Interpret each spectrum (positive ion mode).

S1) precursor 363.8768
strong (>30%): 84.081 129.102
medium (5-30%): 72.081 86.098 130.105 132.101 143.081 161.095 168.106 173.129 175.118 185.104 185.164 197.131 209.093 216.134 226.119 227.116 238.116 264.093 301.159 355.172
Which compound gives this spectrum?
Fragments with one fitting formula: 129.102 C6H13N2O+, 84.081 C5H10N+, 72.081 C4H10N+. Commonly read as 84.081 (lysine or pipecolate immonium), though other structures fit. RT = 3.1 min

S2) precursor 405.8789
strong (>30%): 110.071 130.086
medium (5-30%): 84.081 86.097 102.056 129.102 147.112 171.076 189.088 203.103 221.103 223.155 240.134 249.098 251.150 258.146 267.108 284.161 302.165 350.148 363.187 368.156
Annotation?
Fragments with one fitting formula: 171.076 C7H11N2O3+, 130.086 C6H12NO2+, 129.102 C6H13N2O+, 110.071 C5H8N3+, 86.097 C5H12N+, 84.081 C5H10N+. Commonly read as 110.071 (histidine immonium), 86.097 (leucine or isoleucine immonium), 84.081 (lysine or pipecolate immonium), though other structures fit. RT = 3.1 min

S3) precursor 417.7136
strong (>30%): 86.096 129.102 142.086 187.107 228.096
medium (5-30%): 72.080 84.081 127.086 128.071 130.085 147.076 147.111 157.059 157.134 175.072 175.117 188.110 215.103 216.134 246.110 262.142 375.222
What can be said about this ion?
Fragments with one fitting formula: 147.076 C5H11N2O3+, 142.086 C7H12NO2+, 129.102 C6H13N2O+, 86.096 C5H12N+, 84.081 C5H10N+, 72.080 C4H10N+. Commonly read as 86.096 (leucine or isoleucine immonium), 84.081 (lysine or pipecolate immonium), though other structures fit. RT = 3.1 min

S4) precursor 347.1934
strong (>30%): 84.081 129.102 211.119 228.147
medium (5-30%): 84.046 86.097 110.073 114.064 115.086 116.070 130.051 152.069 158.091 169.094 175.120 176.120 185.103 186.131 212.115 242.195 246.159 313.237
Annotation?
Fragments with one fitting formula: 116.070 C5H10NO2+, 115.086 C5H11N2O+, 84.081 C5H10N+. Commonly read as 84.081 (lysine or pipecolate immonium), though other structures fit. RT = 3.1 min

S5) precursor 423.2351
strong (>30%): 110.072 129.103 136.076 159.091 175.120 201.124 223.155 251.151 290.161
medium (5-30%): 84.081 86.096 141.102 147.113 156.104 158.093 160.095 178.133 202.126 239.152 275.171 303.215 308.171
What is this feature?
Fragments with one fitting formula: 158.093 C6H12N3O2+, 147.113 C6H15N2O2+, 141.102 C7H13N2O+, 136.076 C8H10NO+, 129.103 C6H13N2O+, 86.096 C5H12N+. Commonly read as 136.076 (tyrosine immonium), 86.096 (leucine or isoleucine immonium), though other structures fit. RT = 3.2 min

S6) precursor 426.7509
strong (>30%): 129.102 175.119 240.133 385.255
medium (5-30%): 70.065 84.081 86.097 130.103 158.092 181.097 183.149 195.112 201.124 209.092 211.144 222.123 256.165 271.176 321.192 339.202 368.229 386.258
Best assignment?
Fragments with one fitting formula: 158.092 C6H12N3O2+, 129.102 C6H13N2O+, 86.097 C5H12N+, 84.081 C5H10N+, 70.065 C4H8N+. Commonly read as 84.081 (lysine or pipecolate immonium), though other structures fit. RT = 3.2 min

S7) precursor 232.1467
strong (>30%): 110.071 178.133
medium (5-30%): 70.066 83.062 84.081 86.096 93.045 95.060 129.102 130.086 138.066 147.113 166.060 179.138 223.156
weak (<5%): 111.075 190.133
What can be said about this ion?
Fragments with one fitting formula: 86.096 C5H12N+, 84.081 C5H10N+. Commonly read as 84.081 (lysine or pipecolate immonium), though other structures fit. RT = 3.2 min

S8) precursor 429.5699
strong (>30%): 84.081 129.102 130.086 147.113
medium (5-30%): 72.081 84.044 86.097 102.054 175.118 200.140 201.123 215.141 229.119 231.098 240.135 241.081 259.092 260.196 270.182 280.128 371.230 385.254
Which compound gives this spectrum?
Fragments with one fitting formula: 147.113 C6H15N2O2+, 130.086 C6H12NO2+, 129.102 C6H13N2O+, 86.097 C5H12N+, 84.081 C5H10N+, 84.044 C4H6NO+, 72.081 C4H10N+. Commonly read as 86.097 (leucine or isoleucine immonium), 84.081 (lysine or pipecolate immonium), 84.044 (glutamate or glutamine fragment), though other structures fit. RT = 3.3 min

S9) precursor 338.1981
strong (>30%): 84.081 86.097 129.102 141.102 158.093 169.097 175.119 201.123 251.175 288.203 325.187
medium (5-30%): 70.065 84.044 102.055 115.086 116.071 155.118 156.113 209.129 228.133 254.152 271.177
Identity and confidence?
Fragments with one fitting formula: 156.113 C7H14N3O+, 155.118 C8H15N2O+, 141.102 C7H13N2O+, 129.102 C6H13N2O+, 116.071 C5H10NO2+, 102.055 C4H8NO2+, 86.097 C5H12N+, 84.081 C5H10N+, 84.044 C4H6NO+, 70.065 C4H8N+. Commonly read as 86.097 (leucine or isoleucine immonium), 84.081 (lysine or pipecolate immonium), 84.044 (glutamate or glutamine fragment), though other structures fit. RT = 3.3 min

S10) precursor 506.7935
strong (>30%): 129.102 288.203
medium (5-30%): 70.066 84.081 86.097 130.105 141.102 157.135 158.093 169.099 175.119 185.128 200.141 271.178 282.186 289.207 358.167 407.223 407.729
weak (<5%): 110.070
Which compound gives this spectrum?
Fragments with one fitting formula: 141.102 C7H13N2O+, 129.102 C6H13N2O+, 84.081 C5H10N+, 70.066 C4H8N+. RT = 3.4 min

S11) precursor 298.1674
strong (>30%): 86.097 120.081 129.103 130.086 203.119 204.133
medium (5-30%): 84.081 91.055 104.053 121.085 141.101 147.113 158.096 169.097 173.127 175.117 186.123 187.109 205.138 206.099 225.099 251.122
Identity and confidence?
Fragments with one fitting formula: 129.103 C6H13N2O+, 120.081 C8H10N+, 84.081 C5H10N+. Commonly read as 120.081 (phenylalanine immonium), 84.081 (lysine or pipecolate immonium), though other structures fit. RT = 3.4 min

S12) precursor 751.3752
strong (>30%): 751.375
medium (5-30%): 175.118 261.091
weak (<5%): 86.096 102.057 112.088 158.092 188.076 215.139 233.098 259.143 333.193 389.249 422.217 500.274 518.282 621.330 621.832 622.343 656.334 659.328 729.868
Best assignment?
Fragments with one fitting formula: 158.092 C6H12N3O2+, 86.096 C5H12N+. Commonly read as 86.096 (leucine or isoleucine immonium), though other structures fit. RT = 3.4 min

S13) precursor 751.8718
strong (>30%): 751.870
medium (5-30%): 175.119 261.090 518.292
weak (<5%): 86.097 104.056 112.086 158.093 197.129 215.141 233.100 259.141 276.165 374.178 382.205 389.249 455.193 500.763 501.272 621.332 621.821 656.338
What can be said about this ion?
Fragments with one fitting formula: 158.093 C6H12N3O2+, 86.097 C5H12N+. Commonly read as 86.097 (leucine or isoleucine immonium), though other structures fit. RT = 3.4 min

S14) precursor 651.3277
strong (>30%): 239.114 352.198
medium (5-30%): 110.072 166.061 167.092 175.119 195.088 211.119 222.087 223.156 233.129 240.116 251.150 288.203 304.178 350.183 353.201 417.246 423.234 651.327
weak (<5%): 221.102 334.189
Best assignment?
Fragments with one fitting formula: 167.092 C7H11N4O+, 110.072 C5H8N3+. RT = 3.5 min

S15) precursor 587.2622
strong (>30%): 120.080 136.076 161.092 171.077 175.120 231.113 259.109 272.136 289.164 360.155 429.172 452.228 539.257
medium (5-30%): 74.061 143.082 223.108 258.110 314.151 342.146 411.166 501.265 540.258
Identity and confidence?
Fragments with one fitting formula: 161.092 C6H13N2O3+, 143.082 C6H11N2O2+, 136.076 C8H10NO+. Commonly read as 136.076 (tyrosine immonium), though other structures fit. RT = 3.5 min

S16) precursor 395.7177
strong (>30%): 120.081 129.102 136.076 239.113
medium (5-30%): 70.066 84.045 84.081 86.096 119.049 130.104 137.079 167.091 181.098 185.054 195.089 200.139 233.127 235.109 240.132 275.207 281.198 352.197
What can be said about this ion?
Fragments with one fitting formula: 136.076 C8H10NO+, 129.102 C6H13N2O+, 120.081 C8H10N+, 119.049 C8H7O+, 86.096 C5H12N+, 84.081 C5H10N+, 84.045 C4H6NO+, 70.066 C4H8N+. Commonly read as 136.076 (tyrosine immonium), 120.081 (phenylalanine immonium), 86.096 (leucine or isoleucine immonium), though other structures fit. RT = 3.5 min

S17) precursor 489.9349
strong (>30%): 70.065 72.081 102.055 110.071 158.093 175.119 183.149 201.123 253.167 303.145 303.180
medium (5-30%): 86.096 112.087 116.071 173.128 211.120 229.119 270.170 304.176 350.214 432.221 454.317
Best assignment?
Fragments with one fitting formula: 173.128 C8H17N2O2+, 116.071 C5H10NO2+, 112.087 C5H10N3+, 110.071 C5H8N3+, 102.055 C4H8NO2+, 86.096 C5H12N+, 72.081 C4H10N+, 70.065 C4H8N+. Commonly read as 110.071 (histidine immonium), 86.096 (leucine or isoleucine immonium), 70.065 (proline immonium), though other structures fit. RT = 3.5 min

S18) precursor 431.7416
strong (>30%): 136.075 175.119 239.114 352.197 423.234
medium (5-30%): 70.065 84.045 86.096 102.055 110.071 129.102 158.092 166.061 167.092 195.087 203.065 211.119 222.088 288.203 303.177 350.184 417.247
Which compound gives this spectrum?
Fragments with one fitting formula: 167.092 C7H11N4O+, 158.092 C6H12N3O2+, 136.075 C8H10NO+, 129.102 C6H13N2O+, 110.071 C5H8N3+, 102.055 C4H8NO2+, 86.096 C5H12N+, 84.045 C4H6NO+, 70.065 C4H8N+. Commonly read as 136.075 (tyrosine immonium), 110.071 (histidine immonium), 86.096 (leucine or isoleucine immonium), though other structures fit. RT = 3.5 min

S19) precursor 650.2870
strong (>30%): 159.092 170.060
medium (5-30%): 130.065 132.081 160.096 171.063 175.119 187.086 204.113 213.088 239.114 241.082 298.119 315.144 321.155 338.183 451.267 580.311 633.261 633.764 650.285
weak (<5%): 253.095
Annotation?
Fragments with one fitting formula: 159.092 C10H11N2+, 132.081 C9H10N+, 130.065 C9H8N+. Commonly read as 159.092 (tryptophan immonium), though other structures fit. RT = 3.6 min

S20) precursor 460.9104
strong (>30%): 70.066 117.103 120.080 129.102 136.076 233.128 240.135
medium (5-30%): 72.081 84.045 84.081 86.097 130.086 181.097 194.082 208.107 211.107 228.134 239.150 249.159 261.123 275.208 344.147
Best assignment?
Fragments with one fitting formula: 136.076 C8H10NO+, 129.102 C6H13N2O+, 120.080 C8H10N+, 117.103 C5H13N2O+, 86.097 C5H12N+, 84.081 C5H10N+, 84.045 C4H6NO+, 72.081 C4H10N+. Commonly read as 136.076 (tyrosine immonium), 120.080 (phenylalanine immonium), 86.097 (leucine or isoleucine immonium), though other structures fit. RT = 3.6 min

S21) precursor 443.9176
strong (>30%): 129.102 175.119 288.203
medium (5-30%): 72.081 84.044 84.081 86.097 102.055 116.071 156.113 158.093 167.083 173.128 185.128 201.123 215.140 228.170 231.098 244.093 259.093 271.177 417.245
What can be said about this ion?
Fragments with one fitting formula: 173.128 C8H17N2O2+, 158.093 C6H12N3O2+, 156.113 C7H14N3O+, 129.102 C6H13N2O+, 102.055 C4H8NO2+, 86.097 C5H12N+, 84.081 C5H10N+, 84.044 C4H6NO+, 72.081 C4H10N+. Commonly read as 86.097 (leucine or isoleucine immonium), 84.081 (lysine or pipecolate immonium), 84.044 (glutamate or glutamine fragment), though other structures fit. RT = 3.6 min

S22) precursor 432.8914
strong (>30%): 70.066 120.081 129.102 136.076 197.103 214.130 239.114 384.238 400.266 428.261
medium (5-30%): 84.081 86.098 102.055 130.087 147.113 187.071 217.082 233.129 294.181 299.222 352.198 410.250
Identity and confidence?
Fragments with one fitting formula: 147.113 C6H15N2O2+, 136.076 C8H10NO+, 130.087 C6H12NO2+, 129.102 C6H13N2O+, 120.081 C8H10N+, 102.055 C4H8NO2+. Commonly read as 136.076 (tyrosine immonium), 120.081 (phenylalanine immonium), though other structures fit. RT = 3.6 min

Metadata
Organism or sample type: Homo sapiens
Acquired on: maXis
Study design: Plasma from people with and without HIV, with and without major depressive disorder (MDD), was analysed to test a low-biomass protocol. Groups cross HIV status, AIDS status and MDD history, with extraction blanks run on two plates.
Clinical group: HIV+, Current MDD
Mdd onset: Before HIV
Material: blood plasma
Data set: HNRC Plasma Samples - HIV+ and Control Patients - U19
Tags: U19, HIV, Depression, Human, Plasma, HNRC
